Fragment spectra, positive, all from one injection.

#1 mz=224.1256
VERY STRONG [over 50%]	51.022 [C4H3+]	65.039 [C5H5+]	77.038 [C6H5+]	91.055 [C7H7+]
STRONG [20 to 50%]	51.941	52.029	53.037	63.020	120.954
MEDIUM [5 to 20%]	58.063	75.019	78.043	207.964
What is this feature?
Best ion formula, uncertain: C12H18NO3+. A better scan would help confirm this. Observed at 9 s.

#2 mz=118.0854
VERY STRONG [over 50%]	58.064 [C3H8N+]
STRONG [20 to 50%]	55.933
MEDIUM [5 to 20%]	71.928
WEAK [up to 5%]	61.472	61.835
Best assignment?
Ion formula C5H12NO2+; adduct and structure open. Likely class: Carboxylic acids and derivatives. Observed at 14 s.

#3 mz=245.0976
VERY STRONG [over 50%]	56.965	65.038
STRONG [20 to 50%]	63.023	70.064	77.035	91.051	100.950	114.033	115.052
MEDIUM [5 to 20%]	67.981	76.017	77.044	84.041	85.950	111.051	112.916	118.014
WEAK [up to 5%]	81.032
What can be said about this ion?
Small ions: 70.064 C4H8N+, 63.023 C5H3+. Commonly read as 70.064 (proline immonium), though other structures fit. Observed at 23 s.

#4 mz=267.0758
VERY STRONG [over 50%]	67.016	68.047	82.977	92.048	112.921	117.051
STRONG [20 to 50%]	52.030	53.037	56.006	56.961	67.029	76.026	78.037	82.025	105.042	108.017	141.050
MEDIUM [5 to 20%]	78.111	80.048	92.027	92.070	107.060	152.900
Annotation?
Best ion formula, uncertain: C15H11N2O3+. A better scan would help confirm this. Some main peaks are unassigned, so the spectrum may be mixed. Observed at 24 s.

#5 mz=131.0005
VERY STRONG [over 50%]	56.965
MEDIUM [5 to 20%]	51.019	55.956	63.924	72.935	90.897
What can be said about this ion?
Likely inorganic or metal-containing ion. A better scan would help confirm this. Observed at 25 s.

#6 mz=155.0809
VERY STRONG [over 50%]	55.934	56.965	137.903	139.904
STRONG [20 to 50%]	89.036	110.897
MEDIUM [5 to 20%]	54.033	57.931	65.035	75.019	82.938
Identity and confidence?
Ion formula C7H11N2O2+; adduct and structure open. A better scan would help confirm this. Some main peaks are unassigned, so the spectrum may be mixed. Observed at 26 s.

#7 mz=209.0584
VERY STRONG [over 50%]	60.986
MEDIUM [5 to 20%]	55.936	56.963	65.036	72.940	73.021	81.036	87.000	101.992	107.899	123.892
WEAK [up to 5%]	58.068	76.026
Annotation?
Ranked ion formulas (unconfirmed): C6H13N2O4S+ (score 0.11, explains 43%). Observed at 29 s.

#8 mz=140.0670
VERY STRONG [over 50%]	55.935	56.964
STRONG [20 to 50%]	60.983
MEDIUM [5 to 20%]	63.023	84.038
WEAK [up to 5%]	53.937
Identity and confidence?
Ion formula C5H11NNaO2+; adduct and structure open. Another ion of the same compound would help confirm this. Some main peaks are unassigned, so the spectrum may be mixed. Observed at 31 s.

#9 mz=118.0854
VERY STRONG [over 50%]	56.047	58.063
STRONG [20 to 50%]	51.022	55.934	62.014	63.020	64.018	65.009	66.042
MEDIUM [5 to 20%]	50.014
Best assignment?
Ion formula C5H12NO2+; adduct and structure open. A better scan would help confirm this. Some main peaks are unassigned, so the spectrum may be mixed. Observed at 33 s.

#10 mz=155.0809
VERY STRONG [over 50%]	70.065 [C4H8N+]	71.066
STRONG [20 to 50%]	54.033 [C3H4N+]	58.103
WEAK [up to 5%]	70.133
Which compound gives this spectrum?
C7H11N2O2+; most likely C7H10N2O2 as [M+H]+. No structure assigned. Observed at 34 s.
Ranked candidates for C7H10N2O2 [M+H]+: 20% Cyclo-prolylglycine, O=C1NCC(=O)N2CCCC12; 5% cyanomethyl pyrrolidine-2-carboxylate, N#CCOC(=O)C1CCCN1; 75% none of these

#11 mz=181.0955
VERY STRONG [over 50%]	70.064 [C4H8N+]
STRONG [20 to 50%]	51.024 [C4H3+]	69.052	69.995
MEDIUM [5 to 20%]	52.029	53.037 [C4H5+]	54.030	55.931	56.010	56.049 [C3H6N+]	56.963	57.931	68.049 [C4H6N+]	72.937	80.051 [C5H6N+]	83.033
WEAK [up to 5%]	71.066	94.061	110.011	138.913	155.899
What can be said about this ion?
Ion formula C9H13N2O2+; adduct and structure open. A better scan would help confirm this. Observed at 36 s.

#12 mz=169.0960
VERY STRONG [over 50%]	70.064 [C4H8N+]
STRONG [20 to 50%]	54.032
MEDIUM [5 to 20%]	55.934	62.013	63.022 [C5H3+]	65.037 [C5H5+]	68.049 [C4H6N+]	69.893	71.069	84.960
WEAK [up to 5%]	50.014	69.043	111.894
Best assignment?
C8H13N2O2+; most likely C8H12N2O2 as [M+H]+. No structure assigned. A better scan would help confirm this. Observed at 41 s.

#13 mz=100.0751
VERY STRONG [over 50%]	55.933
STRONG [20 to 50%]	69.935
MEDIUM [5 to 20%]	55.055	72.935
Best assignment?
Best ion formula, uncertain: C5H10NO+. Some main peaks are unassigned, so the spectrum may be mixed. Observed at 45 s.

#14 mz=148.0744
VERY STRONG [over 50%]	51.022 [C4H3+]
STRONG [20 to 50%]	50.014	52.026
MEDIUM [5 to 20%]	56.964	63.021	65.964	72.937	74.013	77.018	78.041	90.043	104.045
WEAK [up to 5%]	55.935	65.013	69.008	106.057
Annotation?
Best ion formula, uncertain: C9H10NO+. Observed at 48 s.

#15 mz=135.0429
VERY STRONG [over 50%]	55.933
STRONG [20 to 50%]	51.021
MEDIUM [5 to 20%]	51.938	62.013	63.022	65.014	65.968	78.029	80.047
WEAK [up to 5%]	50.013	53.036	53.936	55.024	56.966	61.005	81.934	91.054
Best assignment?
Best ion formula, uncertain: C8H7O2+. Some main peaks are unassigned, so the spectrum may be mixed. Observed at 50 s.

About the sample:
Organism: Antarctic bacteria
Mass spectrometer: Agilent QTOF
Medium: CGA
Data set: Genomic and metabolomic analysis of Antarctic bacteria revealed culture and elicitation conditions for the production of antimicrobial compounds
